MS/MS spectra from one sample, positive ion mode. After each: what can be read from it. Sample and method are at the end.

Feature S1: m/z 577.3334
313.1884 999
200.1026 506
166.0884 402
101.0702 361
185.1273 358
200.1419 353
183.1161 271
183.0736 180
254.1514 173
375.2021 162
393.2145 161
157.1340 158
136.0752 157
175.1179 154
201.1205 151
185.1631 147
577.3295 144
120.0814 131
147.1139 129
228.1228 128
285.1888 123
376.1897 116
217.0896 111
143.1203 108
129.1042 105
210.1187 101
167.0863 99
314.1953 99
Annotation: Tentative composition C28H45N6O7+. Retention 220 s.
Peak formulas, by exact mass: 577.3295 C28H45N6O7+ precursor; 376.1897 C21H28O6+•; 375.2021 C19H27N4O4+; 285.1888 C8H25N6O5+; 210.1187 C5H16N5O4+; 200.1419 C14H18N+; 200.1026 C8H14N3O3+; 185.1273 C9H17N2O2+; 183.1161 C14H15+; 175.1179 C6H15N4O2+; 167.0863 C13H11+; 157.1340 C8H17N2O+; 136.0752 C8H10NO+; 120.0814 C8H10N+; 101.0702 C4H9N2O+
Structure candidates for C28H44N6O7 [M+H]+, most likely first: CCC(C)C(N)C(=O)NC(C)C(=O)NC(CCC(N)=O)C(=O)NC(C(=O)NC(Cc1ccccc1)C(=O)O)C(C)C (in silico), p=11%; something else, p=89%

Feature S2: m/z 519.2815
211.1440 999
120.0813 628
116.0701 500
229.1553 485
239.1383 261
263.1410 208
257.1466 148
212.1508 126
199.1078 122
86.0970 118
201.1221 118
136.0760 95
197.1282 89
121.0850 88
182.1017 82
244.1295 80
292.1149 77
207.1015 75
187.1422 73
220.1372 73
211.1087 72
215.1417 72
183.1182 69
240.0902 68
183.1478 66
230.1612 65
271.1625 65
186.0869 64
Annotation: Ion C26H39N4O7+, likely [M+H]+ of C26H38N4O7; structure open. Class: Carboxylic acids and derivatives. Retention 220 s.
Peak formulas, by exact mass: 292.1149 C10H18N3O7+; 271.1625 C8H23N4O6+; 257.1466 C7H21N4O6+; 244.1295 C10H18N3O4+; 239.1383 C12H19N2O3+; 229.1553 C11H21N2O3+; 215.1417 C15H19O+; 211.1440 C11H19N2O2+; 211.1087 C10H15N2O3+; 207.1015 C12H15O3+; 201.1221 C9H17N2O3+; 199.1078 C9H15N2O3+; 197.1282 C10H17N2O2+; 186.0869 C7H12N3O3+; 183.1478 C10H19N2O+; 182.1017 C6H16NO5+; 136.0760 C8H10NO+; 120.0813 C8H10N+; 116.0701 C5H10NO2+; 86.0970 C5H12N+

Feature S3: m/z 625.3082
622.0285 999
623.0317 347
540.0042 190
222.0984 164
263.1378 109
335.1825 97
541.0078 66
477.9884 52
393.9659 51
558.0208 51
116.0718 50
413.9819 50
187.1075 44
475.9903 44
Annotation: Ion C29H45N4O11+, likely [M+H]+ of C29H44N4O11; structure open. Much of the strong signal is not assigned to this ion. Retention 223 s.

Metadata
Organism: Mus musculus
Acquired on: maXis
Study design: Mouse fecal samples were collected longitudinally before and after antibiotic treatment, with mice gavaged with different bile acids. The design follows each mouse over time: pre-antibiotic, during treatment, and recovery.
Preparation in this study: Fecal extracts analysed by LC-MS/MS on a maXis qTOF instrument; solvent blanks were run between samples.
Sample: method: maXis qTOF, LC-MS/MS; treatment: antibiotics (ampicillin, vancomycin, neomycin, metronidazole) and bile acid gavage; time: before antibiotics; material: feces
Project: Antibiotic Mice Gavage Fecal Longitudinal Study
